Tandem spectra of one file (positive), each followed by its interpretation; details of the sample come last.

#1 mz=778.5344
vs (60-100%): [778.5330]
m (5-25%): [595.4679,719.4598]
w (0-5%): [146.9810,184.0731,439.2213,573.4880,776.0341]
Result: Best ion formula, uncertain: C42H78NNaO8P+. Retention 351 s.
Peak formulas, by exact mass: 778.5330 = precursor; 719.4598 = C39H69NaO8P+ loss of C3H9N; 146.9810 = C2H5NaO4P+

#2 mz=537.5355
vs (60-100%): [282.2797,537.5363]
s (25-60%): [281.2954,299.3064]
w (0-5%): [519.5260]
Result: [M+H]+ of C34H68N2O2; probably N-[2-(hexadecanoylamino)ethyl]hexadecanamide, CCCCCCCCCCCCCCCC(=O)NCCNC(=O)CCCCCCCCCCCCCCC or a near isomer. Retention 424 s.
Candidates for C34H68N2O2 [M+H]+, with the chance of each: 0.73 N-[2-(hexadecanoylamino)ethyl]hexadecanamide, CCCCCCCCCCCCCCCC(=O)NCCNC(=O)CCCCCCCCCCCCCCC; 0.04 2-hexyl-N-[2-(2-hexyldecanoylamino)ethyl]decanamide, CCCCCCCCC(CCCCCC)C(=O)NCCNC(=O)C(CCCCCC)CCCCCCCC; 0.23 something else
Peak formulas, by exact mass: 537.5363 = precursor; 299.3064 = C18H39N2O+; 282.2797 = C18H36NO+; 281.2954 = C18H37N2+

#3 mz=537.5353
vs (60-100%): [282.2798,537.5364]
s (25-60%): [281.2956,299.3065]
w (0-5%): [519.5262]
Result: [M+H]+ of C34H68N2O2; probably N-[2-(hexadecanoylamino)ethyl]hexadecanamide, CCCCCCCCCCCCCCCC(=O)NCCNC(=O)CCCCCCCCCCCCCCC or a near isomer. Likely class: Fatty Acyls. Retention 435 s.
Candidates for C34H68N2O2 [M+H]+, with the chance of each: 0.73 N-[2-(hexadecanoylamino)ethyl]hexadecanamide, CCCCCCCCCCCCCCCC(=O)NCCNC(=O)CCCCCCCCCCCCCCC; 0.04 2-hexyl-N-[2-(2-hexyldecanoylamino)ethyl]decanamide, CCCCCCCCC(CCCCCC)C(=O)NCCNC(=O)C(CCCCCC)CCCCCCCC; 0.23 something else
Peak formulas, by exact mass: 537.5364 = precursor; 299.3065 = C18H39N2O+; 282.2798 = C18H36NO+; 281.2956 = C18H37N2+

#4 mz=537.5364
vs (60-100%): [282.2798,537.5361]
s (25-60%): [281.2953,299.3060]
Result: [M+H]+ of C34H68N2O2; probably N-[2-(hexadecanoylamino)ethyl]hexadecanamide, CCCCCCCCCCCCCCCC(=O)NCCNC(=O)CCCCCCCCCCCCCCC or a near isomer. Retention 455 s.
Candidates for C34H68N2O2 [M+H]+, with the chance of each: 0.73 N-[2-(hexadecanoylamino)ethyl]hexadecanamide, CCCCCCCCCCCCCCCC(=O)NCCNC(=O)CCCCCCCCCCCCCCC; 0.04 2-hexyl-N-[2-(2-hexyldecanoylamino)ethyl]decanamide, CCCCCCCCC(CCCCCC)C(=O)NCCNC(=O)C(CCCCCC)CCCCCCCC; 0.23 something else
Peak formulas, by exact mass: 537.5361 = precursor; 299.3060 = C18H39N2O+; 282.2798 = C18H36NO+; 281.2953 = C18H37N2+

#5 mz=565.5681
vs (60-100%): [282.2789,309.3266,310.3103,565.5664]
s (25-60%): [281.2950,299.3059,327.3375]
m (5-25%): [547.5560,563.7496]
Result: [M+H]+ of C36H72N2O2; probably N-[2-(hexadecanoylamino)ethyl]octadecanamide, CCCCCCCCCCCCCCCCCC(=O)NCCNC(=O)CCCCCCCCCCCCCCC or a near isomer. Retention 460 s.
Candidates for C36H72N2O2 [M+H]+, with the chance of each: 0.73 N-[2-(hexadecanoylamino)ethyl]octadecanamide, CCCCCCCCCCCCCCCCCC(=O)NCCNC(=O)CCCCCCCCCCCCCCC; 0.27 something else
Peak formulas, by exact mass: 565.5664 = precursor; 547.5560 = C36H71N2O+ loss of H2O; 327.3375 = C20H43N2O+; 310.3103 = C20H40NO+; 309.3266 = C20H41N2+; 299.3059 = C18H39N2O+; 282.2789 = C18H36NO+; 281.2950 = C18H37N2+

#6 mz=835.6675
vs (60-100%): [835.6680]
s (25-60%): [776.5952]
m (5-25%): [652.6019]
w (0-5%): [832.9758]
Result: Likely the lipid SM 42:2;O2 (C47H93N2O6P, [M+Na]+). Retention 468 s.
Peak formulas, by exact mass: 835.6680 = precursor; 776.5952 = C44H84NNaO6P+ loss of C3H9N

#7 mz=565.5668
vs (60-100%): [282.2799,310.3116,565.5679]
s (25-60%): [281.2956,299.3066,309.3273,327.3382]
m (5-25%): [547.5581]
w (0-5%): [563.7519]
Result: [M+H]+ of C36H72N2O2; probably N-[2-(hexadecanoylamino)ethyl]octadecanamide, CCCCCCCCCCCCCCCCCC(=O)NCCNC(=O)CCCCCCCCCCCCCCC or a near isomer. Likely class: Fatty Acyls. Retention 470 s.
Candidates for C36H72N2O2 [M+H]+, with the chance of each: 0.73 N-[2-(hexadecanoylamino)ethyl]octadecanamide, CCCCCCCCCCCCCCCCCC(=O)NCCNC(=O)CCCCCCCCCCCCCCC; 0.27 something else
Peak formulas, by exact mass: 565.5679 = precursor; 547.5581 = C36H71N2O+ loss of H2O; 327.3382 = C20H43N2O+; 310.3116 = C20H40NO+; 309.3273 = C20H41N2+; 299.3066 = C18H39N2O+; 282.2799 = C18H36NO+; 281.2956 = C18H37N2+

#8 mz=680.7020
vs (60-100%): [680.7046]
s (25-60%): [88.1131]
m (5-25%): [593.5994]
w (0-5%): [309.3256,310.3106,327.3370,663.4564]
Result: Low-mass fragments fit 88.1131 C5H14N+. Candidate ion formulas, none certain: C48H90N+ (score 0.19, explains 51%); C43H90N3O2+ (score 0.09, explains 69%). Retention 494 s.

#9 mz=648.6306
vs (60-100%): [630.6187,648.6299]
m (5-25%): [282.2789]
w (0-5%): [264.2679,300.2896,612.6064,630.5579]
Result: Tentatively the lipid Cer 42:2;O2 (C42H81NO3, [M+H]+). Retention 499 s.
Peak formulas, by exact mass: 648.6299 = precursor; 630.6187 = C42H80NO2+ loss of H2O; 612.6064 = C42H78NO+ loss of 2 H2O; 282.2789 = C18H36NO+; 264.2679 = C18H34N+

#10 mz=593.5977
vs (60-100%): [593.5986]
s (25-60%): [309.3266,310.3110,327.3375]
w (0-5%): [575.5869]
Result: [M+H]+ of C38H76N2O2; probably CCCCCCCCCCCCCCCCCC(=O)NCCNC(=O)CCCCCCCCCCCCCCCCC or a near isomer. Likely class: Fatty Acyls. Retention 501 s.
Candidates for C38H76N2O2 [M+H]+, with the chance of each: 0.74 CCCCCCCCCCCCCCCCCC(=O)NCCNC(=O)CCCCCCCCCCCCCCCCC; 0.26 something else
Peak formulas, by exact mass: 593.5986 = precursor; 327.3375 = C20H43N2O+; 310.3110 = C20H40NO+; 309.3266 = C20H41N2+

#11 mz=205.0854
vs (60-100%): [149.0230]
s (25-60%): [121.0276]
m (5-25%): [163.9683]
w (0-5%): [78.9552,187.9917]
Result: [M+H-H2O]+ of C12H14O4; probably Monobutyl phthalate, CCCCOC(=O)c1ccccc1C(=O)O or a near isomer. Retention 508 s.
Candidates for C12H14O4 [M+H-H2O]+, with the chance of each: 0.39 Monobutyl phthalate, CCCCOC(=O)c1ccccc1C(=O)O; 0.61 something else
Peak formulas, by exact mass: 149.0230 = C8H5O3+ loss of C4H8; 121.0276 = C7H5O2+ loss of C5H8O

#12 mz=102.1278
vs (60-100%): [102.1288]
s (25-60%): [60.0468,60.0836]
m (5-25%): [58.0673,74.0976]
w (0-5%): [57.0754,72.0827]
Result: Best ion formula, uncertain: C6H16N+. Retention 516 s.

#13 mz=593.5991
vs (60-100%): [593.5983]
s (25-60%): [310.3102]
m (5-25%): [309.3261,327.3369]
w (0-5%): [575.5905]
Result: [M+H]+ of C38H76N2O2; probably CCCCCCCCCCCCCCCCCC(=O)NCCNC(=O)CCCCCCCCCCCCCCCCC or a near isomer. Retention 521 s.
Candidates for C38H76N2O2 [M+H]+, with the chance of each: 0.75 CCCCCCCCCCCCCCCCCC(=O)NCCNC(=O)CCCCCCCCCCCCCCCCC; 0.25 something else
Peak formulas, by exact mass: 593.5983 = precursor; 327.3369 = C20H43N2O+; 310.3102 = C20H40NO+; 309.3261 = C20H41N2+

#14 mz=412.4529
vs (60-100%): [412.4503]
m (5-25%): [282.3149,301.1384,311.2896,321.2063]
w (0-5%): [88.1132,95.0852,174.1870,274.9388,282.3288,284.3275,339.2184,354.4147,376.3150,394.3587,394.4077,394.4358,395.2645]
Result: Best ion formula, uncertain: C27H58NO+. This scan alone may not settle the call. Retention 539 s.

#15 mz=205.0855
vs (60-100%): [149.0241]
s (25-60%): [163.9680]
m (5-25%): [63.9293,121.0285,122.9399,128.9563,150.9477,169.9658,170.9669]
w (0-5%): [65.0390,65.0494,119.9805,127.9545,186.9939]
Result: [M+H-H2O]+ of C12H14O4; probably Monobutyl phthalate, CCCCOC(=O)c1ccccc1C(=O)O or a near isomer. Likely class: Benzene and substituted derivatives. Retention 681 s.
Candidates for C12H14O4 [M+H-H2O]+, with the chance of each: 0.39 Monobutyl phthalate, CCCCOC(=O)c1ccccc1C(=O)O; 0.61 something else
Peak formulas, by exact mass: 149.0241 = C8H5O3+ loss of C4H8; 121.0285 = C7H5O2+ loss of C5H8O

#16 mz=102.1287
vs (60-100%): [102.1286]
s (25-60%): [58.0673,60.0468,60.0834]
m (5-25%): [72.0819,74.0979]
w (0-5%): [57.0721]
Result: Best ion formula, uncertain: C6H16N+. Retention 689 s.

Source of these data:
Sample origin: Homo sapiens
Run details: material: cells; method: QTOF positive mode; strain: Huh7 Lok cell line; genotype: GCKR P446L variant overexpression; treatment: oleic acid; medium: delipidated serum DMEM; time: 24 h; dose: 200 uM
Data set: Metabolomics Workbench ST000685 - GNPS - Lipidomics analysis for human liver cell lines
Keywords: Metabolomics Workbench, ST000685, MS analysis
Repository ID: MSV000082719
